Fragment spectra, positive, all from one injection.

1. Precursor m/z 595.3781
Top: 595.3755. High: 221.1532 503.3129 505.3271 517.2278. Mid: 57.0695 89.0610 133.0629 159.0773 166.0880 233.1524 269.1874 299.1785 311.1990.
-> Fragments with one fitting formula: 57.0695 C4H9+. RT = 171 s

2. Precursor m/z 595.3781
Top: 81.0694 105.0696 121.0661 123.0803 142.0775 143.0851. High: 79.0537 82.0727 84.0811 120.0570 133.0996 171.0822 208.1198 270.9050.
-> Fragments with one fitting formula: 143.0851 C11H11+, 105.0696 C8H9+, 84.0811 C5H10N+, 81.0694 C6H9+, 79.0537 C6H7+. RT = 169 s

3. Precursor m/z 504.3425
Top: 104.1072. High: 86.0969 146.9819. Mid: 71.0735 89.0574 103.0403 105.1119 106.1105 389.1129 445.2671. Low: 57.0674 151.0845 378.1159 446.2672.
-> Tentatively the lipid LPC O-16:0 (C24H52NO6P, [M+Na]+). Estimated probability 0.56. RT = 173 s.
Peak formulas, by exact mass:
- m/z 445.2671 C21H43NaO6P+ loss of C3H9N
- m/z 146.9819 C2H5NaO4P+
- m/z 104.1072 C5H14NO+
- m/z 86.0969 C5H12N+

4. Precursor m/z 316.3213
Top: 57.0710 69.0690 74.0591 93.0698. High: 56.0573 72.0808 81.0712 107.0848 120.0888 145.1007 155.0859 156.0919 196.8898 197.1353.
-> Ion formula probably C19H42NO2+. A better scan would help confirm this. RT = 166 s

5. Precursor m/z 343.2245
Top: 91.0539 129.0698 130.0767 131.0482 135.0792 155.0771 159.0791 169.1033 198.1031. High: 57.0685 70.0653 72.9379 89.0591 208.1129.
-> Fragments with one fitting formula: 129.0698 C10H9+, 91.0539 C7H7+, 89.0591 C4H9O2+, 70.0653 C4H8N+. RT = 167 s

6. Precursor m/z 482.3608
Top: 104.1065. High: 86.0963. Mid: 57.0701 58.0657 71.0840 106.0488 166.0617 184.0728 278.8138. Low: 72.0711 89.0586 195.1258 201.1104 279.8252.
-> Likely formula C24H52NO6P ([M+H]+, ion C24H53NO6P+). Likely class: Glycerophospholipids. Estimated probability 0.93. RT = 170 s.
Peak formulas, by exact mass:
- m/z 166.0617 C5H13NO3P+
- m/z 104.1065 C5H14NO+
- m/z 86.0963 C5H12N+
- m/z 58.0657 C3H8N+
- m/z 57.0701 C4H9+

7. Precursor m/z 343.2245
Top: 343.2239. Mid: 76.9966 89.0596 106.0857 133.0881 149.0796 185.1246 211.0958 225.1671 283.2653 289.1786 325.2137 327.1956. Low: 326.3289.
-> The ion is C20H32NaO3+. A better scan would help confirm this. RT = 166 s

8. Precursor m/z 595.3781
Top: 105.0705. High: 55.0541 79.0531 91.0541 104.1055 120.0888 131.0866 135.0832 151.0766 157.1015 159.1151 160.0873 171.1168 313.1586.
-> Ion formula probably C40H51O4+. RT = 172 s

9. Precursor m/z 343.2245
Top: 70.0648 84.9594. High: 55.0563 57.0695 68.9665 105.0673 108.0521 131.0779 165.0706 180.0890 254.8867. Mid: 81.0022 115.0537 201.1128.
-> Fragments with one fitting formula: 115.0537 C9H7+, 70.0648 C4H8N+, 57.0695 C4H9+. RT = 168 s

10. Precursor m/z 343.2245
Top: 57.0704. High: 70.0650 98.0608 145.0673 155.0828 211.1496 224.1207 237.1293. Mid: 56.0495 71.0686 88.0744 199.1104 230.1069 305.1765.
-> Fragments with one fitting formula: 98.0608 C5H8NO+, 70.0650 C4H8N+, 57.0704 C4H9+, 56.0495 C3H6N+. RT = 168 s

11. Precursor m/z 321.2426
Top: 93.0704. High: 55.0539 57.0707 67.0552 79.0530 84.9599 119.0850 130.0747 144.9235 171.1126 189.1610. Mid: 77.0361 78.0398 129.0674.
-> Likely formula C20H32O3 ([M+H]+, ion C20H33O3+). RT = 172 s

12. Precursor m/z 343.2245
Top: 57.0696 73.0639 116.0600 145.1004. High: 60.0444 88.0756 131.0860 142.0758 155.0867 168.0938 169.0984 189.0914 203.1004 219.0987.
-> Ion formula probably C20H32NaO3+. Estimated probability 0.60. RT = 167 s.
Peak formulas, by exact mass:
- m/z 219.0987 C11H16NaO3+ loss of C9H16
- m/z 189.0914 C12H13O2+ loss of C8H19NaO
- m/z 168.0938 C13H12+•
- m/z 145.1004 C11H13+ loss of C9H19NaO3
- m/z 131.0860 C10H11+
- m/z 73.0639 C4H9O+
- m/z 57.0696 C4H9+

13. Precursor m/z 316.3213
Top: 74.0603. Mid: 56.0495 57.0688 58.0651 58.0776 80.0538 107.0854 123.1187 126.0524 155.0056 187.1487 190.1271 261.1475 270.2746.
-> Ion formula probably C19H42NO2+. Estimated probability 0.72. RT = 166 s.
Peak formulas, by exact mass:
- m/z 107.0854 C8H11+
- m/z 74.0603 C3H8NO+
- m/z 58.0651 C3H8N+
- m/z 56.0495 C3H6N+

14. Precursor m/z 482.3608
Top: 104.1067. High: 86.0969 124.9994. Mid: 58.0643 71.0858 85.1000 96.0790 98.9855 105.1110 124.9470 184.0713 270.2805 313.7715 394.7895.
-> Probably LPC O-16:0, C24H52NO6P, as [M+H]+. Estimated probability 0.83. RT = 164 s.
Peak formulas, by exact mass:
- m/z 270.2805 C17H36NO+
- m/z 124.9994 C2H6O4P+
- m/z 104.1067 C5H14NO+
- m/z 86.0969 C5H12N+
- m/z 71.0858 C5H11+
- m/z 58.0643 C3H8N+

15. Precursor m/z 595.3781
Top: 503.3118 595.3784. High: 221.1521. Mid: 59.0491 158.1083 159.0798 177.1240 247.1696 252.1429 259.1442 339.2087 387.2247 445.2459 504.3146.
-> Fragments with one fitting formula: 59.0491 C3H7O+. RT = 169 s

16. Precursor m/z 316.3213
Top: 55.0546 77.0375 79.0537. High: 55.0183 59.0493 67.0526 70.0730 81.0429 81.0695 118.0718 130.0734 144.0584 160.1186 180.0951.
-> Ion formula probably C19H42NO2+. Much of the strong signal is not assigned to this ion. RT = 165 s

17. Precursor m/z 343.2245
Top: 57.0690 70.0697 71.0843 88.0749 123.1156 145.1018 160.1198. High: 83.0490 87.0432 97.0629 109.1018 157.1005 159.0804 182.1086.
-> Fragments with one fitting formula: 157.1005 C12H13+, 145.1018 C11H13+, 109.1018 C8H13+, 88.0749 C4H10NO+, 87.0432 C4H7O2+, 57.0690 C4H9+. RT = 166 s

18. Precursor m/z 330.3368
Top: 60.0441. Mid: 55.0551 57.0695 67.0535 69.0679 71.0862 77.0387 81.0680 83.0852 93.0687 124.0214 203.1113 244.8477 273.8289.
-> Ion formula probably C20H44NO2+. Estimated probability 0.82. RT = 171 s.
Peak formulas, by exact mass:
- m/z 83.0852 C6H11+
- m/z 71.0862 C5H11+
- m/z 67.0535 C5H7+
- m/z 57.0695 C4H9+
- m/z 55.0551 C4H7+

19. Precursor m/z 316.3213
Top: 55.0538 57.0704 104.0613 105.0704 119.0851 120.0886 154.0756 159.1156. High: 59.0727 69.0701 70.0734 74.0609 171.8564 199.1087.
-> Ion formula probably C19H42NO2+. RT = 167 s

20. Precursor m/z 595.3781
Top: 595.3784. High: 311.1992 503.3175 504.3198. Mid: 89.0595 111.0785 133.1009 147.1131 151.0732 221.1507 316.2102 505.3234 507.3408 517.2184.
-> Fragments with one fitting formula: 133.1009 C10H13+, 89.0595 C4H9O2+. RT = 170 s

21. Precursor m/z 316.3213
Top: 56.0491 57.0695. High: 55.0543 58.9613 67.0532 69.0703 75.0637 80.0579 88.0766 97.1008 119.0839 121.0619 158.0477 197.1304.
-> Ion formula probably C19H42NO2+. Much of the strong signal is not assigned to this ion. RT = 167 s

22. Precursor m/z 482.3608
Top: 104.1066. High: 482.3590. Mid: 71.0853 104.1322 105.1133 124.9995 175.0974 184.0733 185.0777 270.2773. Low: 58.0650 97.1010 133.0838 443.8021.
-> Probably LPC O-16:0, C24H52NO6P, as [M+H]+. A better scan would help confirm this. Estimated probability 0.85. RT = 169 s.
Peak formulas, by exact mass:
- m/z 482.3590 C24H53NO6P+ precursor
- m/z 124.9995 C2H6O4P+
- m/z 104.1066 C5H14NO+
- m/z 97.1010 C7H13+
- m/z 71.0853 C5H11+
- m/z 58.0650 C3H8N+

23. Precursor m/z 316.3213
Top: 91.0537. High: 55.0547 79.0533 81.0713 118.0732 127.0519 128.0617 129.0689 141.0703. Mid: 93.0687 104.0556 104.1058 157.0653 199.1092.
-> Ion formula probably C19H42NO2+. RT = 166 s

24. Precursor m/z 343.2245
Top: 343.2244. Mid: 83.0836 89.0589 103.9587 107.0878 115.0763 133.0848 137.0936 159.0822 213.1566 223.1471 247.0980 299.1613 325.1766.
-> Ion formula probably C20H32NaO3+. A better scan would help confirm this. RT = 167 s

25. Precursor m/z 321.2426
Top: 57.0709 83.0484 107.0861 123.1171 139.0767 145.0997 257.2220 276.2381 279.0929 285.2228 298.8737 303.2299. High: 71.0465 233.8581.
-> The ion is C20H33O3+. Much of the strong signal is not assigned to this ion. RT = 172 s

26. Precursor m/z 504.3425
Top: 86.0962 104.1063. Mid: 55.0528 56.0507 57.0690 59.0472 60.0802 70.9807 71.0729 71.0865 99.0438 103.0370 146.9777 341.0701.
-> Probably LPC O-16:0, C24H52NO6P, as [M+Na]+. Estimated probability 0.72. RT = 173 s.
Peak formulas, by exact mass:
- m/z 104.1063 C5H14NO+
- m/z 99.0438 C5H7O2+
- m/z 86.0962 C5H12N+
- m/z 60.0802 C3H10N+
- m/z 57.0690 C4H9+

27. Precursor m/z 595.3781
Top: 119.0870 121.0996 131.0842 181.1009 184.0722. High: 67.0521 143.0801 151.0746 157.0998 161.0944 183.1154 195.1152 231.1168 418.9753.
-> Unknown. RT = 172 s

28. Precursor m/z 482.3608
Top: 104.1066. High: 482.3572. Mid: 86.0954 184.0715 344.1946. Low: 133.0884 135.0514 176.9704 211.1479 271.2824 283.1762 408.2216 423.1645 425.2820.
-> Probably LPC O-16:0, C24H52NO6P, as [M+H]+. A better scan would help confirm this. Estimated probability 0.85. RT = 164 s.
Peak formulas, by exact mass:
- m/z 482.3572 C24H53NO6P+ precursor
- m/z 211.1479 C16H19+
- m/z 104.1066 C5H14NO+
- m/z 86.0954 C5H12N+

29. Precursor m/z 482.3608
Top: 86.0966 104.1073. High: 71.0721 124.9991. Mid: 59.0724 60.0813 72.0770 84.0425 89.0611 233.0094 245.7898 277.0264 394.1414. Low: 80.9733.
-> Likely formula C24H52NO6P ([M+H]+, ion C24H53NO6P+). Estimated probability 0.78. RT = 164 s.
Peak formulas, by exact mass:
- m/z 124.9991 C2H6O4P+
- m/z 104.1073 C5H14NO+
- m/z 86.0966 C5H12N+
- m/z 80.9733 H2O3P+
- m/z 60.0813 C3H10N+

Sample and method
Source: Tunicata
Instrument: 6545 Q-TOF LC/MS
Preparation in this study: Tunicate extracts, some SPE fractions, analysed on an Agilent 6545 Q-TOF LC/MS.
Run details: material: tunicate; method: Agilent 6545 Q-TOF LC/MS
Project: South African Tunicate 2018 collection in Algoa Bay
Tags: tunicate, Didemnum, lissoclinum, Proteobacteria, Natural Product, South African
